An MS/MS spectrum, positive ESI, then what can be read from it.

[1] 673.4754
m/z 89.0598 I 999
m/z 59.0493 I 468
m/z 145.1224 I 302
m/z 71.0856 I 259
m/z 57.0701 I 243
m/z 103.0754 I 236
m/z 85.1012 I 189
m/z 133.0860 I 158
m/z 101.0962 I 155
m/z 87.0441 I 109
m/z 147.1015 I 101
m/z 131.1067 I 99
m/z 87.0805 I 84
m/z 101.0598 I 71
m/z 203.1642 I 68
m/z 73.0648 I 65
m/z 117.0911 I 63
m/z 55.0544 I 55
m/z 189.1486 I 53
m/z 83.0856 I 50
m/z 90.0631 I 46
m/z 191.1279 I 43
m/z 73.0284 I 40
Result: Small ions: 145.1224 C8H17O2+, 131.1067 C7H15O2+, 117.0911 C6H13O2+, 103.0754 C5H11O2+, 101.0962 C6H13O+, 101.0598 C5H9O2+, 89.0598 C4H9O2+, 87.0805 C5H11O+, 87.0441 C4H7O2+, 85.1012 C6H13+, 83.0856 C6H11+, 73.0648 C4H9O+, 71.0856 C5H11+, 59.0493 C3H7O+, 57.0701 C4H9+, 55.0544 C4H7+. Formula candidates: C34H65N4O9+ (score 0.21, explains 100%). Elutes at 20.5 min.

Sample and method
Mass spectrometer: Q Exactive HF
Sample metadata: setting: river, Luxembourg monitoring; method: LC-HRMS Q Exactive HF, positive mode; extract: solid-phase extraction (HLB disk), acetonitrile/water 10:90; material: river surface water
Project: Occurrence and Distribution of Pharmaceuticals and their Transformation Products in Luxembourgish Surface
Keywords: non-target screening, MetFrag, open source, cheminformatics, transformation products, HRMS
